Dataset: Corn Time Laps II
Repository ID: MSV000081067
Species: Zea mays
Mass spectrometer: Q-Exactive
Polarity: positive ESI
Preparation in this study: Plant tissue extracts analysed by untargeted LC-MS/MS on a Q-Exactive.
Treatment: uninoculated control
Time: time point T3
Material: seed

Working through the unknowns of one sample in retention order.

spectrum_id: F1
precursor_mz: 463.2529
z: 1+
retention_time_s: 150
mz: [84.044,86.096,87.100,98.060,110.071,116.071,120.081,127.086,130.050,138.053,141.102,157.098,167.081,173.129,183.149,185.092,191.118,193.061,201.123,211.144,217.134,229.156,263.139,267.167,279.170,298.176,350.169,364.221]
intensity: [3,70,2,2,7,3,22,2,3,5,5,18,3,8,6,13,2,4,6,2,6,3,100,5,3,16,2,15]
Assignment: Low-mass fragments fit 173.129 C8H17N2O2+, 157.098 C7H13N2O2+, 120.081 C8H10N+, 110.071 C5H8N3+, 86.096 C5H12N+.

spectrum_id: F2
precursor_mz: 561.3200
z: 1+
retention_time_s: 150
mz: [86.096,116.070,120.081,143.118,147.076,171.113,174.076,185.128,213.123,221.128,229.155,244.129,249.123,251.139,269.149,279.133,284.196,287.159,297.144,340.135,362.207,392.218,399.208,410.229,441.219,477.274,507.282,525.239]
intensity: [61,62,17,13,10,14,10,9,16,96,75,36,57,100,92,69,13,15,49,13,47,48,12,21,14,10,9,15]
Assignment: Low-mass fragments fit 147.076 C5H11N2O3+, 120.081 C8H10N+, 116.070 C5H10NO2+, 86.096 C5H12N+.

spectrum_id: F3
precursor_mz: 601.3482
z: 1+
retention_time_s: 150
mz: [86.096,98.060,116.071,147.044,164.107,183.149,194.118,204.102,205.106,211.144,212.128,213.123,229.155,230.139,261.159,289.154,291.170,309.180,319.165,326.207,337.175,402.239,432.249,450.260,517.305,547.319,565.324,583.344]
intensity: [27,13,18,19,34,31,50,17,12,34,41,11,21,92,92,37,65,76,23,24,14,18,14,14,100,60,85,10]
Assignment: Losses from the precursor: 3 H2O to 547.319. Low-mass fragments fit 164.107 C10H14NO+, 116.071 C5H10NO2+, 98.060 C5H8NO+, 86.096 C5H12N+. Ranked ion formulas (unconfirmed): C33H49N2O8+ 0.25.

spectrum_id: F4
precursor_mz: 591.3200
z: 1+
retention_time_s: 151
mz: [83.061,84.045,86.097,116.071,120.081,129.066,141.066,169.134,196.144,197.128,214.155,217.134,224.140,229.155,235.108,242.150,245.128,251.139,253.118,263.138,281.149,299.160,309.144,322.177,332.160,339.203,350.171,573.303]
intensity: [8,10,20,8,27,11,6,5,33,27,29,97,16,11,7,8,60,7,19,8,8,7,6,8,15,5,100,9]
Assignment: Low-mass fragments fit 169.134 C9H17N2O+, 141.066 C6H9N2O2+, 129.066 C5H9N2O2+, 120.081 C8H10N+, 116.071 C5H10NO2+, 86.097 C5H12N+, 84.045 C4H6NO+, 83.061 C4H7N2+.

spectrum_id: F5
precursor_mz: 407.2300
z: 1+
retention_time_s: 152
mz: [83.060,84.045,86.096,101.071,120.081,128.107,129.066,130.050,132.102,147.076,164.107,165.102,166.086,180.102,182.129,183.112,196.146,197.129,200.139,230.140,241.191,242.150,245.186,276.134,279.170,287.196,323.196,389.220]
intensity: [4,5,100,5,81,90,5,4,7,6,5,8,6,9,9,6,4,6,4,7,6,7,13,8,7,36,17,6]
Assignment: Ion formula probably C20H31N4O5+. (p = 0.67).
Assigned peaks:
m/z 84.045 C4H6NO+
m/z 86.096 C5H12N+
m/z 101.071 C4H9N2O+
m/z 120.081 C8H10N+
m/z 128.107 C7H14NO+
m/z 129.066 C5H9N2O2+
m/z 132.102 C6H14NO2+
m/z 147.076 C5H11N2O3+
m/z 164.107 C10H14NO+
m/z 165.102 C9H13N2O+
m/z 166.086 C9H12NO2+
m/z 180.102 C10H14NO2+
m/z 182.129 C9H16N3O+
m/z 183.112 C9H15N2O2+
m/z 197.129 C10H17N2O2+
m/z 200.139 C9H18N3O2+
m/z 230.140 C11H20NO4+ (C9H11N3O lost)
m/z 241.191 C13H25N2O2+ (C7H6N2O3 lost)
m/z 242.150 C11H20N3O3+ (C9H11NO2 lost)
m/z 245.186 C12H25N2O3+ (C8H6N2O2 lost)
m/z 276.134 C14H18N3O3+ (C6H13NO2 lost)
m/z 279.170 C15H23N2O3+ (C5H8N2O2 lost)
m/z 287.196 C14H27N2O4+ (C6H4N2O lost)
m/z 323.196 C17H27N2O4+ (C3H4N2O lost)
m/z 389.220 C20H29N4O4+ (H2O lost)

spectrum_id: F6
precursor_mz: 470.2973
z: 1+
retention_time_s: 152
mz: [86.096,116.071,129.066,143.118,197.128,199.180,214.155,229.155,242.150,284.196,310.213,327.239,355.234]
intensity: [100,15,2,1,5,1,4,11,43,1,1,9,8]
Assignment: Likely formula C22H39N5O6 ([M+H]+, ion C22H40N5O6+). (p = 0.78).
Assigned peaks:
m/z 86.096 C5H12N+
m/z 116.071 C5H10NO2+
m/z 197.128 C10H17N2O2+
m/z 229.155 C11H21N2O3+
m/z 242.150 C11H20N3O3+
m/z 327.239 C16H31N4O3+ (C6H9NO3 lost)
m/z 355.234 C17H31N4O4+ (C5H9NO2 lost)

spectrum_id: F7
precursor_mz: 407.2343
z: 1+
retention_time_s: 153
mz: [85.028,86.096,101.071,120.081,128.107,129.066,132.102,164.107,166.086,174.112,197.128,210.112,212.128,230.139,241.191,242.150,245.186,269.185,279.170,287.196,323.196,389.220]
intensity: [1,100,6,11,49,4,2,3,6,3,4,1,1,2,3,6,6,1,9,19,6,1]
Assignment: Low-mass fragments fit 120.081 C8H10N+, 101.071 C4H9N2O+, 86.096 C5H12N+.

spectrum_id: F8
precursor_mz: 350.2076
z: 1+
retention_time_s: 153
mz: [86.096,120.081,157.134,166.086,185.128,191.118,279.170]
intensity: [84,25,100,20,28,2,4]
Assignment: [M+H]+ of C18H27N3O4; probably Ile-Ala-Phe, CCC(C)C(N)C(=O)NC(C)C(=O)NC(Cc1ccccc1)C(=O)O or a near isomer. (p = 0.72).
Assigned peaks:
m/z 86.096 C5H12N+
m/z 120.081 C8H10N+
m/z 157.134 C8H17N2O+ (C10H11NO3 lost)
m/z 166.086 C9H12NO2+ (C9H16N2O2 lost)
m/z 185.128 C9H17N2O2+ (C9H11NO2 lost)
Ranked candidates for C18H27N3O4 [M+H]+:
Ile-Ala-Phe, CCC(C)C(N)C(=O)NC(C)C(=O)NC(Cc1ccccc1)C(=O)O (72%)
Leu-Ala-Phe, CC(C)CC(N)C(=O)NC(C)C(=O)NC(Cc1ccccc1)C(=O)O (6%)
none of these (22%)

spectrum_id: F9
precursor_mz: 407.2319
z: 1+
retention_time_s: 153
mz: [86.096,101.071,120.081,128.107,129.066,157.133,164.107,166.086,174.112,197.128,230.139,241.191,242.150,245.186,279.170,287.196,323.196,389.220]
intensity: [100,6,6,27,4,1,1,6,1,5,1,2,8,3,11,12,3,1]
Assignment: Low-mass fragments fit 120.081 C8H10N+, 101.071 C4H9N2O+, 86.096 C5H12N+. Ranked ion formulas (unconfirmed): C17H35N4O5S+ 0.36.

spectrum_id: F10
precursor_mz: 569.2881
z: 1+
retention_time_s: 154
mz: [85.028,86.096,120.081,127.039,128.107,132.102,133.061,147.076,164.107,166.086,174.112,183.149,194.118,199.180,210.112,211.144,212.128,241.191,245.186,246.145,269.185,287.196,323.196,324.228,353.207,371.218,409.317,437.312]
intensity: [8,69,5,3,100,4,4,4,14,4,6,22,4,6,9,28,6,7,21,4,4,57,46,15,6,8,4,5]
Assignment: Low-mass fragments fit 164.107 C10H14NO+, 120.081 C8H10N+, 86.096 C5H12N+, 85.028 C4H5O2+.

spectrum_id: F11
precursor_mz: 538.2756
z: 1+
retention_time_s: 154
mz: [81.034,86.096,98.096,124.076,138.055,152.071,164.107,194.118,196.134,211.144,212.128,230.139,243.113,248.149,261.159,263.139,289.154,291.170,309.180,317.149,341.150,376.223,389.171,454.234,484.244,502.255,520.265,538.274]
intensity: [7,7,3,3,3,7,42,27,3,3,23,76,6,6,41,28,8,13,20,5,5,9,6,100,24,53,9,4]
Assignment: Likely formula C26H39N3O9 ([M+H]+, ion C26H40N3O9+). Class: Carboxylic acids and derivatives. (p = 0.87).
Assigned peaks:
m/z 81.034 C5H5O+
m/z 86.096 C5H12N+
m/z 152.071 C8H10NO2+
m/z 164.107 C10H14NO+
m/z 194.118 C11H16NO2+
m/z 212.128 C11H18NO3+
m/z 230.139 C11H20NO4+
m/z 243.113 C14H15N2O2+
m/z 248.149 C11H22NO5+
m/z 261.159 C15H21N2O2+
m/z 263.139 C14H19N2O3+
m/z 289.154 C16H21N2O3+
m/z 291.170 C16H23N2O3+
m/z 309.180 C16H25N2O4+
m/z 317.149 C17H21N2O4+
m/z 376.223 C20H30N3O4+ (C6H10O5 lost)
m/z 389.171 C20H25N2O6+ (C6H15NO3 lost)
m/z 454.234 C25H32N3O5+ (CH8O4 lost)
m/z 484.244 C26H34N3O6+ (3 H2O lost)
m/z 502.255 C26H36N3O7+ (2 H2O lost)
m/z 520.265 C26H38N3O8+ (H2O lost)
m/z 538.274 precursor
Ranked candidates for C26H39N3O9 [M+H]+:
CC(C)CC(NCC(=O)C(O)C(O)C(O)CO)C(=O)N1CCCC1C(=O)NC(Cc1ccccc1)C(=O)O (in silico) (11%)
CCC(C)C(NCC(=O)C(O)C(O)C(O)CO)C(=O)N1CCCC1C(=O)NC(Cc1ccccc1)C(=O)O (in silico) (5%)
none of these (84%)

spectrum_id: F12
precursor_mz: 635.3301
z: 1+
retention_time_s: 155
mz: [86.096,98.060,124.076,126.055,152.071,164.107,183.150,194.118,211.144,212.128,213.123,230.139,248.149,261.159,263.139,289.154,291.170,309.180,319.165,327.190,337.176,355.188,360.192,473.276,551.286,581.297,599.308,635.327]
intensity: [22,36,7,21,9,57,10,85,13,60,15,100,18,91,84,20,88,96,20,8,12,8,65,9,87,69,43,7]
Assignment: Losses from the precursor: 2 H2O to 599.308, 3 H2O to 581.297. Low-mass fragments fit 164.107 C10H14NO+, 152.071 C8H10NO2+, 126.055 C6H8NO2+, 124.076 C7H10NO+, 98.060 C5H8NO+, 86.096 C5H12N+.

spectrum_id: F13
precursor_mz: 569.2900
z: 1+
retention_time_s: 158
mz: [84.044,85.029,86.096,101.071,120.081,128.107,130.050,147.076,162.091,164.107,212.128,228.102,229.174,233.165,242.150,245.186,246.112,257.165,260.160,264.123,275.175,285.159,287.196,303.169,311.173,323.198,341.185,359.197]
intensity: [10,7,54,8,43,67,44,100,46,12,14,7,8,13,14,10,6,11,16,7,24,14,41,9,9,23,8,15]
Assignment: Losses from the precursor: C12H20O10 to 245.186. Low-mass fragments fit 164.107 C10H14NO+, 147.076 C5H11N2O3+, 130.050 C5H8NO3+, 128.107 C7H14NO+, 120.081 C8H10N+, 101.071 C4H9N2O+, 86.096 C5H12N+, 85.029 C4H5O2+, 84.044 C4H6NO+.

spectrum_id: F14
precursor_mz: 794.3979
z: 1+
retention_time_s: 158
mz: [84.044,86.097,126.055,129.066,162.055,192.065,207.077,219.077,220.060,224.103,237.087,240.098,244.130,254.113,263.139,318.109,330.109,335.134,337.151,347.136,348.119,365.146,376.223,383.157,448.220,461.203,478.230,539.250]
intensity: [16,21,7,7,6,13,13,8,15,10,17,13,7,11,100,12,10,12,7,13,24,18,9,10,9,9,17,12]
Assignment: Low-mass fragments fit 129.066 C5H9N2O2+, 126.055 C6H8NO2+, 86.097 C5H12N+, 84.044 C4H6NO+.

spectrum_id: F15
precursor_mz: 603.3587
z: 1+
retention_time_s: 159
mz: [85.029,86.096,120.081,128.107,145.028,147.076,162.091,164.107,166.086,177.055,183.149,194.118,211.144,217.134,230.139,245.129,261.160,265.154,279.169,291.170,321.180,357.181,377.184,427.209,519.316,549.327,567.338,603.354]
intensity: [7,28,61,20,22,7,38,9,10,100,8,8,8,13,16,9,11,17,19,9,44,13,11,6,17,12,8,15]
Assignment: Losses from the precursor: 3 H2O to 549.327. Low-mass fragments fit 164.107 C10H14NO+, 147.076 C5H11N2O3+, 120.081 C8H10N+, 86.096 C5H12N+, 85.029 C4H5O2+.

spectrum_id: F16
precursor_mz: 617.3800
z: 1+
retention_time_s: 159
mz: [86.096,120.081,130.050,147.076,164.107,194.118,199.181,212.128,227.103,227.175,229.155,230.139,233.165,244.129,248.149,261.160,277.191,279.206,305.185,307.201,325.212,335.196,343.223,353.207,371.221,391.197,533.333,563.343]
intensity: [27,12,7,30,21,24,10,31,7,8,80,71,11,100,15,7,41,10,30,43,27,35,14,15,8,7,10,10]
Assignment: Low-mass fragments fit 164.107 C10H14NO+, 147.076 C5H11N2O3+, 130.050 C5H8NO3+, 120.081 C8H10N+, 86.096 C5H12N+.

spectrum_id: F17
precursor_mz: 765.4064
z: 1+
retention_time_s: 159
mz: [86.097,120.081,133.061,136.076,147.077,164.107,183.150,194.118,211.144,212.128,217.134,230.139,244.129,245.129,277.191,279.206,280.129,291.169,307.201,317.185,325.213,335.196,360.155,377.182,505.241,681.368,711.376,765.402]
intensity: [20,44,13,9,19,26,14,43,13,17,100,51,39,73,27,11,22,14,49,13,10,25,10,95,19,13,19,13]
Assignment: Losses from the precursor: 3 H2O to 711.376. Low-mass fragments fit 164.107 C10H14NO+, 147.077 C5H11N2O3+, 136.076 C8H10NO+, 120.081 C8H10N+, 86.097 C5H12N+.

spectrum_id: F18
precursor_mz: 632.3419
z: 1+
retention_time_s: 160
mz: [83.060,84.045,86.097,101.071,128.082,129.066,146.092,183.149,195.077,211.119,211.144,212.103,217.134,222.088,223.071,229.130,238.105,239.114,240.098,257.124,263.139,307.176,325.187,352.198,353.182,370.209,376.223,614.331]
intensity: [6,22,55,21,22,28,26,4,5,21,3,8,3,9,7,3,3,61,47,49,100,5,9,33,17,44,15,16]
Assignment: Likely formula C30H45N7O8 ([M+H]+, ion C30H46N7O8+). Class: Polypeptides. (p = 0.83).
Assigned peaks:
m/z 83.060 C4H7N2+
m/z 84.045 C4H6NO+
m/z 86.097 C5H12N+
m/z 101.071 C4H9N2O+
m/z 128.082 C5H10N3O+
m/z 129.066 C5H9N2O2+
m/z 146.092 C5H12N3O2+
m/z 183.149 C10H19N2O+
m/z 195.077 C9H11N2O3+
m/z 211.119 C9H15N4O2+
m/z 212.103 C9H14N3O3+
m/z 222.088 C10H12N3O3+
m/z 223.071 C10H11N2O4+
m/z 239.114 C10H15N4O3+
m/z 263.139 C14H19N2O3+
m/z 353.182 C16H25N4O5+
m/z 370.209 C16H28N5O5+
m/z 614.331 C30H44N7O7+ (H2O lost)

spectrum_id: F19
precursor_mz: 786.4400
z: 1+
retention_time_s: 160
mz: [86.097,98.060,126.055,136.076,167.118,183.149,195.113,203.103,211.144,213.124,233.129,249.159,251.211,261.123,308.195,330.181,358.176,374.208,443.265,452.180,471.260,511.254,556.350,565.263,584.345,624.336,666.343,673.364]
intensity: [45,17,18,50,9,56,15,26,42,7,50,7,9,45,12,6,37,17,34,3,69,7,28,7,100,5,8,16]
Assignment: Ion formula probably C39H60N7O10+. (p = 0.58).
Assigned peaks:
m/z 86.097 C5H12N+
m/z 98.060 C5H8NO+
m/z 126.055 C6H8NO2+
m/z 136.076 C8H10NO+
m/z 167.118 C9H15N2O+
m/z 183.149 C10H19N2O+
m/z 195.113 C10H15N2O2+
m/z 211.144 C11H19N2O2+
m/z 213.124 C10H17N2O3+
m/z 233.129 C13H17N2O2+
m/z 249.159 C14H21N2O2+
m/z 251.211 C15H27N2O+
m/z 261.123 C14H17N2O3+
m/z 330.181 C18H24N3O3+
m/z 624.336 C28H46N7O9+ (C11H14O lost)
m/z 666.343 C30H48N7O10+ (C9H12 lost)
